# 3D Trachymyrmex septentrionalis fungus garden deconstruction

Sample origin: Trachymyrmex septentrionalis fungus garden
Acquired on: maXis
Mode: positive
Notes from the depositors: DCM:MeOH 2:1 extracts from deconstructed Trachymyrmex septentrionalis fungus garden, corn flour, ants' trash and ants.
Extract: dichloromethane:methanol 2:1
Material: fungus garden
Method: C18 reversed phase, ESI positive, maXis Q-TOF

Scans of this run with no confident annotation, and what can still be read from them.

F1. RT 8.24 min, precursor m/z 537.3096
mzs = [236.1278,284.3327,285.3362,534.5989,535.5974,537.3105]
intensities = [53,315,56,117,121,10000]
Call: Best ion formula, uncertain: C31H47NaO4P+. Another ion of the same compound would help confirm this.

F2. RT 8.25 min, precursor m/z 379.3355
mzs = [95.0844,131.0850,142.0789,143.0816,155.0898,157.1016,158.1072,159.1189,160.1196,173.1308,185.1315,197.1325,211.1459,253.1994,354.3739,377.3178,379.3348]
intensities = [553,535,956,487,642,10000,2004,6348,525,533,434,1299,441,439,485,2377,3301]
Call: Best ion formula, uncertain: C28H43+. A better scan would help confirm this.
Peak formulas, by exact mass: m/z 379.3348 C28H43+ (precursor); m/z 197.1325 C15H17+; m/z 157.1016 C12H13+; m/z 131.0850 C10H11+

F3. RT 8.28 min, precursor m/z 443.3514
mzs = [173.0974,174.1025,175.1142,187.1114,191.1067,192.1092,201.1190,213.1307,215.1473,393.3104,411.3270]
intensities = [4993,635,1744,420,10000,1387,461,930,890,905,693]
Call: C29H47O3+; most likely C29H46O3 as [M+H]+. No structure assigned.
Chance of each structure for C29H46O3 [M+H]+: 0.30 7-dehydroporiferasterol peroxide, CCC(C=CC(C)C1CCC2C1(C)CCC1C23C=CC2(CC(O)CCC12C)OO3)C(C)C; 0.14 5alpha,8alpha-epidioxysterol, CC(C)C(C)C1CC1C(C)C1CCC2C1(C)CCC1C23C=CC2(CC(O)CCC12C)OO3; 0.08 CC(=CC(C)C1CCC2C1(C)CCC1C23C=CC2(CC(O)CCC12C)OO3)C(C)C(C)C; 0.07 CC(CCC(C)C1CCC2C1(C)CCC1C23C=CC2(CC(O)CCC12C)OO3)C1CC1C; 0.41 none of these
Peak formulas, by exact mass: m/z 411.3270 C28H43O2+ (CH4O lost); m/z 191.1067 C12H15O2+; m/z 187.1114 C13H15O+; m/z 173.0974 C12H13O+

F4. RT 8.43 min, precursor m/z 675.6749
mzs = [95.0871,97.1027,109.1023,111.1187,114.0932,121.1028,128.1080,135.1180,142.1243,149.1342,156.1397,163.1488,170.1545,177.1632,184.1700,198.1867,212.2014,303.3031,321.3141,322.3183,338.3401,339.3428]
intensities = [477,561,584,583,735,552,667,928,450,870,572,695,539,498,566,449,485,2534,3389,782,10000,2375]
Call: Composition C44H87N2O2+; not identified further.

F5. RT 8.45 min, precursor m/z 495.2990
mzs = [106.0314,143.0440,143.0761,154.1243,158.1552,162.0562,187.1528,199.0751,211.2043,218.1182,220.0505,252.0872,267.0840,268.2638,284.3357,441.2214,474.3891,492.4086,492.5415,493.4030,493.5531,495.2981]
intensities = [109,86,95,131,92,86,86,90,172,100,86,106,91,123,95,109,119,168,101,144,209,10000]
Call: Composition C29H45NaO3P+; not identified further. Another ion of the same compound would help confirm this.

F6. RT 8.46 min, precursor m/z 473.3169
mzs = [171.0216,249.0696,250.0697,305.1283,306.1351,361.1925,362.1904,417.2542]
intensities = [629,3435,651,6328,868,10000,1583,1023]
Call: C29H46O3P+; most likely C29H45O3P as [M+H]+. No structure assigned.

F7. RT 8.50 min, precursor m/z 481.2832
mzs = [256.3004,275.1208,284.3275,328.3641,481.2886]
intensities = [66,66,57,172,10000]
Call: Composition C28H43NaO3P+; not identified further. Another ion of the same compound would help confirm this.

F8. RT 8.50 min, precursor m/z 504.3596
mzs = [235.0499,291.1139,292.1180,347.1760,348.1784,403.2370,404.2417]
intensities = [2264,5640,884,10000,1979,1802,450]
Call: Tentatively bis(2,4-ditert-butylphenyl) ethyl phosphite, CCOP(Oc1ccc(C(C)(C)C)cc1C(C)(C)C)Oc1ccc(C(C)(C)C)cc1C(C)(C)C (C30H47O3P, [M+NH4]+). A better scan would help confirm this.
Chance of each structure for C30H47O3P [M+NH4]+: 0.58 bis(2,4-ditert-butylphenyl) ethyl phosphite, CCOP(Oc1ccc(C(C)(C)C)cc1C(C)(C)C)Oc1ccc(C(C)(C)C)cc1C(C)(C)C; 0.42 none of these
Peak formulas, by exact mass: m/z 347.1760 C20H28O3P+; m/z 291.1139 C16H20O3P+
